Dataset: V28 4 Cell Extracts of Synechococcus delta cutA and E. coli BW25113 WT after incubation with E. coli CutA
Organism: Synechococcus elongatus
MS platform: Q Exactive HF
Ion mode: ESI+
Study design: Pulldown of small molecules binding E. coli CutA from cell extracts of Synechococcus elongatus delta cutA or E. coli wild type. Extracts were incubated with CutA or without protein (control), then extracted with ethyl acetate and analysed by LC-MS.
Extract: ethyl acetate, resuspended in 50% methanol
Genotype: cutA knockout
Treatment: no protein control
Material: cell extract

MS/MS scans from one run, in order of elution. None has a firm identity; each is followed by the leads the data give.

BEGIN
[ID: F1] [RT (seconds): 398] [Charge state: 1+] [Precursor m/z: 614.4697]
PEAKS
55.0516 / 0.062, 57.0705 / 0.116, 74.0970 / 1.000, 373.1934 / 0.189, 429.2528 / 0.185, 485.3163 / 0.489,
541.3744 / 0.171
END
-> Low-mass fragments fit 74.0970 C4H12N+, 57.0705 C4H9+.

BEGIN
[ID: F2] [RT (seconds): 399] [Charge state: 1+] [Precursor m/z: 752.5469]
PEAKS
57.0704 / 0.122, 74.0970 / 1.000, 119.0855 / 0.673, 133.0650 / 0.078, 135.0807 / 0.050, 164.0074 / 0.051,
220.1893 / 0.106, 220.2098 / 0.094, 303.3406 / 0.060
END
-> Low-mass fragments fit 119.0855 C9H11+, 74.0970 C4H12N+, 57.0704 C4H9+. Tentative formulas, best first: C46H74NO7+ (score 0.48, explains 71%).

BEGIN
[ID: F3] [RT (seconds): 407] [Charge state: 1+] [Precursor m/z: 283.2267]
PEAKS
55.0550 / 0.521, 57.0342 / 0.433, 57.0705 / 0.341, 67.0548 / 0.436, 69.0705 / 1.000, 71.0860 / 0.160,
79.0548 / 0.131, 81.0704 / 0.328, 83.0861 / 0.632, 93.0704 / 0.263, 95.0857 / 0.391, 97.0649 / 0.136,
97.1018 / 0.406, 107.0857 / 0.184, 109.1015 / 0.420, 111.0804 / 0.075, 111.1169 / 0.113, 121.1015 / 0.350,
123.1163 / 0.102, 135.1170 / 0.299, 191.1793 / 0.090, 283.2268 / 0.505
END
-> Ion C17H31O3+, likely [M+H-H2O]+ of C17H32O4; structure open.
Assigned peaks: m/z 55.0550 C4H7+ | m/z 57.0342 C3H5O+ | m/z 57.0705 C4H9+ | m/z 67.0548 C5H7+ | m/z 69.0705 C5H9+ | m/z 71.0860 C5H11+ | m/z 79.0548 C6H7+ | m/z 81.0704 C6H9+ | m/z 83.0861 C6H11+ | m/z 93.0704 C7H9+ | m/z 95.0857 C7H11+ | m/z 97.0649 C6H9O+ | m/z 97.1018 C7H13+ | m/z 107.0857 C8H11+ | m/z 109.1015 C8H13+ | m/z 111.0804 C7H11O+ | m/z 111.1169 C8H15+ | m/z 121.1015 C9H13+ | m/z 123.1163 C9H15+ | m/z 135.1170 C10H15+ | m/z 191.1793 C14H23+ (loss of C3H8O3) | m/z 283.2268 precursor

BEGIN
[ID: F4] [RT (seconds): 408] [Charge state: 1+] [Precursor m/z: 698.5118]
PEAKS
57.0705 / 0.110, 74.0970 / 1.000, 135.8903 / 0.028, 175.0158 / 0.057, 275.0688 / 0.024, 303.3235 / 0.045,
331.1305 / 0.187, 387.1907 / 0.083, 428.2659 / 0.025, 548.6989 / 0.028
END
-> Low-mass fragments fit 74.0970 C4H12N+, 57.0705 C4H9+.

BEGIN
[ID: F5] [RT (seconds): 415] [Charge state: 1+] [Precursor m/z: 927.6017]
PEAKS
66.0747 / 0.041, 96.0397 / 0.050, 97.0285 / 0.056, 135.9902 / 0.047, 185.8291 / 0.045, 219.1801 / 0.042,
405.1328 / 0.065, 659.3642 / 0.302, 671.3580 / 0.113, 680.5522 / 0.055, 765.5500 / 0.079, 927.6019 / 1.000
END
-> Losses from the precursor: C6H10O5 to 765.5500. Low-mass fragments fit 97.0285 C5H5O2+.

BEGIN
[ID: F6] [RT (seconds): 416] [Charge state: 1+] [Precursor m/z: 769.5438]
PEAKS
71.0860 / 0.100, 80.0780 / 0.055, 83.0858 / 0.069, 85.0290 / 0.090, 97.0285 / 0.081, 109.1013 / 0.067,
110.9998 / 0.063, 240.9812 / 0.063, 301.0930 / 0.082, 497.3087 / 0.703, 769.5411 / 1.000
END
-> Low-mass fragments fit 109.1013 C8H13+, 97.0285 C5H5O2+, 85.0290 C4H5O2+, 83.0858 C6H11+, 71.0860 C5H11+.

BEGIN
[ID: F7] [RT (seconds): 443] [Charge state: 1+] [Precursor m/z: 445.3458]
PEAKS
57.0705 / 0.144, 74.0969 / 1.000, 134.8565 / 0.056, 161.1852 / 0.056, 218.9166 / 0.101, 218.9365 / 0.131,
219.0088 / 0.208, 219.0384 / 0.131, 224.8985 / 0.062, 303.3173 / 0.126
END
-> Low-mass fragments fit 74.0969 C4H12N+, 57.0705 C4H9+. Tentative formulas, best first: C24H49N2O3S+ (score 0.18, explains 46%).

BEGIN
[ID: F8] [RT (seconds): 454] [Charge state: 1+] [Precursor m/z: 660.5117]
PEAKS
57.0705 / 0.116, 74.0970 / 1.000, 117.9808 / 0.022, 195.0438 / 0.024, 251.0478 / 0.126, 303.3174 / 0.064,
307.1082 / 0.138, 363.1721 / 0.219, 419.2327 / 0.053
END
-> Low-mass fragments fit 74.0970 C4H12N+, 57.0705 C4H9+.

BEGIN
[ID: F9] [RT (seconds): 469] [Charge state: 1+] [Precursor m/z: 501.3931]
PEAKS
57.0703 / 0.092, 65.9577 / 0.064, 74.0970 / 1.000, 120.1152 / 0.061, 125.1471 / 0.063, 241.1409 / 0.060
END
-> Low-mass fragments fit 74.0970 C4H12N+, 57.0703 C4H9+.

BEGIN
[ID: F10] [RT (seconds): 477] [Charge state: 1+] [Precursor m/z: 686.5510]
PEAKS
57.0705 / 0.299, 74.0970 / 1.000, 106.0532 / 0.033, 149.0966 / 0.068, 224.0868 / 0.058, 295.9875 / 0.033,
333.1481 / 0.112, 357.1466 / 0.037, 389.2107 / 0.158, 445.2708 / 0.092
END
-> Low-mass fragments fit 149.0966 C10H13O+, 74.0970 C4H12N+, 57.0705 C4H9+.

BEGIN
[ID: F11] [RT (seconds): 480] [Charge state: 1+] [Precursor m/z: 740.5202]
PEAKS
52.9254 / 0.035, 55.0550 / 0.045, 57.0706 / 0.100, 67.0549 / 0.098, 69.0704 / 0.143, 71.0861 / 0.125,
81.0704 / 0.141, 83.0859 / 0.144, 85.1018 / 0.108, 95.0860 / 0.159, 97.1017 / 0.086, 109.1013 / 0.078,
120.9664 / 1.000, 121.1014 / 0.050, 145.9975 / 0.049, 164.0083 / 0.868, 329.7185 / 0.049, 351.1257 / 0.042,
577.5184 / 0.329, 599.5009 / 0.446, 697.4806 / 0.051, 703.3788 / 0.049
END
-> Best ion formula, uncertain: C39H76NNaO8P+.
Assigned peaks: m/z 55.0550 C4H7+ | m/z 57.0706 C4H9+ | m/z 67.0549 C5H7+ | m/z 69.0704 C5H9+ | m/z 71.0861 C5H11+ | m/z 81.0704 C6H9+ | m/z 83.0859 C6H11+ | m/z 85.1018 C6H13+ | m/z 95.0860 C7H11+ | m/z 97.1017 C7H13+ | m/z 109.1013 C8H13+ | m/z 121.1014 C9H13+ | m/z 145.9975 C2H6NNaO3P+ | m/z 164.0083 C2H8NNaO4P+ | m/z 577.5184 C35H70NaO4+ | m/z 697.4806 C37H71NaO8P+ (loss of C2H5N)

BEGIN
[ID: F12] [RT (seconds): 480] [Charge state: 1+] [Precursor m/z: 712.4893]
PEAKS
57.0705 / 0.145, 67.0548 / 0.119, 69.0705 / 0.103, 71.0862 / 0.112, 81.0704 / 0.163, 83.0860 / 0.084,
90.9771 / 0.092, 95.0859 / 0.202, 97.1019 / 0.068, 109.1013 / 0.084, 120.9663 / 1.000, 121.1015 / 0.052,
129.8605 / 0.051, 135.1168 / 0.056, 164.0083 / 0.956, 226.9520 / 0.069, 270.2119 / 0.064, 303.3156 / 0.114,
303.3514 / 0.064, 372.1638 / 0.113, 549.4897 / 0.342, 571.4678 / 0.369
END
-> The ion is C37H72NNaO8P+. Likely class: Glycerophospholipids.
Assigned peaks: m/z 57.0705 C4H9+ | m/z 67.0548 C5H7+ | m/z 69.0705 C5H9+ | m/z 71.0862 C5H11+ | m/z 81.0704 C6H9+ | m/z 83.0860 C6H11+ | m/z 95.0859 C7H11+ | m/z 97.1019 C7H13+ | m/z 109.1013 C8H13+ | m/z 121.1015 C9H13+ | m/z 135.1168 C10H15+ | m/z 164.0083 C2H8NNaO4P+ | m/z 549.4897 C35H65O4+

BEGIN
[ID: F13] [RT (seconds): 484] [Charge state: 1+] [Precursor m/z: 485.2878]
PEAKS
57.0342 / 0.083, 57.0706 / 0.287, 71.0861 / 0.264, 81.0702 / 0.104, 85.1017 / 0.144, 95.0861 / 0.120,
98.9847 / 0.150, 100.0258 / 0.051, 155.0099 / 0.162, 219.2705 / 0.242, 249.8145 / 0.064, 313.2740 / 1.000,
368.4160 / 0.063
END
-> Tentatively the lipid LPG 16:0 (C22H45O9P, [M+H]+).
Assigned peaks: m/z 57.0342 C3H5O+ | m/z 57.0706 C4H9+ | m/z 71.0861 C5H11+ | m/z 81.0702 C6H9+ | m/z 85.1017 C6H13+ | m/z 95.0861 C7H11+ | m/z 98.9847 H4O4P+ | m/z 155.0099 C3H8O5P+ | m/z 313.2740 C19H37O3+

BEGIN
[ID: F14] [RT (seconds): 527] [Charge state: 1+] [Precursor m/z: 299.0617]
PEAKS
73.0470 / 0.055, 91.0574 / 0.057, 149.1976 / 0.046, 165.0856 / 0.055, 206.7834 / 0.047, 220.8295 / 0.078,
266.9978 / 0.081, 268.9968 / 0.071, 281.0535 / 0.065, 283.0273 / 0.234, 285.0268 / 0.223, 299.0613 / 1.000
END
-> Reads as metal adduct ion.
